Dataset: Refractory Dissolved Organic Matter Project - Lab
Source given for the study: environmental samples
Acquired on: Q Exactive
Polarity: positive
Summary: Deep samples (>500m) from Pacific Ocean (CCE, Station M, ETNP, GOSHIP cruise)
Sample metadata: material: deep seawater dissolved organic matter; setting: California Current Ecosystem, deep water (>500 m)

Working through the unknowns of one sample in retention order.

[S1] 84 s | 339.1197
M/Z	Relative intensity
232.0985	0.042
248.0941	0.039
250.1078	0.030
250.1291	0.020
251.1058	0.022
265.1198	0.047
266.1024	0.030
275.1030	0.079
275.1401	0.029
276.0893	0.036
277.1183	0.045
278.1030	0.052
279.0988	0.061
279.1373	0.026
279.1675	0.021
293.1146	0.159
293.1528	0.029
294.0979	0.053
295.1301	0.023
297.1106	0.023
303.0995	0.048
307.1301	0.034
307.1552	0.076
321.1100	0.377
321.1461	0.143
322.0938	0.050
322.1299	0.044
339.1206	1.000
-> Losses from the precursor: CH3NO to 294.0979, CH2O2 to 293.1146, C2H4O2 to 279.0988, CH2O2 + H2O to 275.1030.

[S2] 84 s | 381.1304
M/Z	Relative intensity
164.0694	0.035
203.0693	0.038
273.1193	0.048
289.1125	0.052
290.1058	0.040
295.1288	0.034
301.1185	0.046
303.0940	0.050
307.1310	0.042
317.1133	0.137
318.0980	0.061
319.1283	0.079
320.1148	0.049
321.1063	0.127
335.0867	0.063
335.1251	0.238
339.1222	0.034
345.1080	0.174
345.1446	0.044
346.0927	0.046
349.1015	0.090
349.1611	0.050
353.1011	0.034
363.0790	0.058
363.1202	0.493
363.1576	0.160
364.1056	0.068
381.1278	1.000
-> Likely metal adduct ion. Estimated probability 0.64.

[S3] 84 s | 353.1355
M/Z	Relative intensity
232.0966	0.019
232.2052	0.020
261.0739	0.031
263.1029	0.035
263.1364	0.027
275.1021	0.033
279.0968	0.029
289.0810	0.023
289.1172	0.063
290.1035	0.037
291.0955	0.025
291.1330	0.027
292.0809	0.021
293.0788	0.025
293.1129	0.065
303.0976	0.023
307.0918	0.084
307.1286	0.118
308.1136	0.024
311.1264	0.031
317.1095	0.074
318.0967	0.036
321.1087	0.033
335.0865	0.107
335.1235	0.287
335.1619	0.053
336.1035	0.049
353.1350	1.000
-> Losses from the precursor: H2O to 335.1235, H2O + NH3 to 318.0967, CH2O2 to 307.1286, C2H4O2 to 293.1129.

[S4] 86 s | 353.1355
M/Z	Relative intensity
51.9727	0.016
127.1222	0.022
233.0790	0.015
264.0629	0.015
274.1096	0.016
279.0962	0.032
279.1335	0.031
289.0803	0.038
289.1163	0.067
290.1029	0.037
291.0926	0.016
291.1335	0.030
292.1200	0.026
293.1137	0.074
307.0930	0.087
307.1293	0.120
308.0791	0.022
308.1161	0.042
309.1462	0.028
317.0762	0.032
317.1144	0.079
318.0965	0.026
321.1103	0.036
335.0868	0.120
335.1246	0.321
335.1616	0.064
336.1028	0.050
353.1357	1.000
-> Losses from the precursor: H2O to 335.1246, 2 H2O to 317.1144, CH2O2 to 307.1293, C2H6O to 307.0930. By mass alone: 127.1222 C7H15N2+.

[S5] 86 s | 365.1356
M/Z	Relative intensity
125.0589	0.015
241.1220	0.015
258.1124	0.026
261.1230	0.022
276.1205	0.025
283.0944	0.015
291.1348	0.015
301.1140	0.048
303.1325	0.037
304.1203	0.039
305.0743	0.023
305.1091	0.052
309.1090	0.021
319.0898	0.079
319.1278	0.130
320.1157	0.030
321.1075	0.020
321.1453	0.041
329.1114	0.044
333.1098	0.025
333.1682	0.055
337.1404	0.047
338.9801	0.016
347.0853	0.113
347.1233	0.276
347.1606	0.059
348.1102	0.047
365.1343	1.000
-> Losses from the precursor: H2O to 347.1233, CO to 337.1404, CO2 to 321.1453. By mass alone: 125.0589 C7H9O2+.

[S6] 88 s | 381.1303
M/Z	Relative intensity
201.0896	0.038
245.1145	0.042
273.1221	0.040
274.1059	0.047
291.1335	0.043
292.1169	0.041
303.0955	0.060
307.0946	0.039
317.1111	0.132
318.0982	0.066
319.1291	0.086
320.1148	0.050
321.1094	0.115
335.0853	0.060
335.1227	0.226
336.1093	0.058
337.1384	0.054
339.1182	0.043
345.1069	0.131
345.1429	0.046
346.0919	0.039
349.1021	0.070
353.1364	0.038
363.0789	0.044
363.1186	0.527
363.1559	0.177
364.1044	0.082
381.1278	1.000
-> Likely metal adduct ion. Estimated probability 0.64.

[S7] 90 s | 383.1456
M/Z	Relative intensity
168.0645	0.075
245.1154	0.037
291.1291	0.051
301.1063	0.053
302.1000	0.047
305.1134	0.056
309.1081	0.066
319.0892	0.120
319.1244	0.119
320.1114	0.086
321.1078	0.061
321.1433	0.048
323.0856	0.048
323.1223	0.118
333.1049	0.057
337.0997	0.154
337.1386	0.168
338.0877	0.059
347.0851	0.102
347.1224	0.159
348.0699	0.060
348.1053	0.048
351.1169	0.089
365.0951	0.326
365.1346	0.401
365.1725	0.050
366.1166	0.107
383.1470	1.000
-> Losses from the precursor: H2O to 365.1346, C2H7N to 338.0877, CH2O2 to 337.1386. By mass alone: 168.0645 C8H10NO3+.

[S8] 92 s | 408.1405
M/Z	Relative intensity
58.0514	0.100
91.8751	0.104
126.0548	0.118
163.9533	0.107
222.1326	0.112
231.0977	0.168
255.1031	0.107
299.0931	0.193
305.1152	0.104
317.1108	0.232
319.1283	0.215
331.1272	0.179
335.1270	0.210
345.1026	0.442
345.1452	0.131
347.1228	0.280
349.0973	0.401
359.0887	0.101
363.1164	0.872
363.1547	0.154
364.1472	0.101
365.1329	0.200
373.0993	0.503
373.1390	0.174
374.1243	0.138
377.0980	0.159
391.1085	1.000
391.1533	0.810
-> Losses from the precursor: CH5N to 377.0980, HNCO to 365.1329. By mass alone: 126.0548 C6H8NO2+.
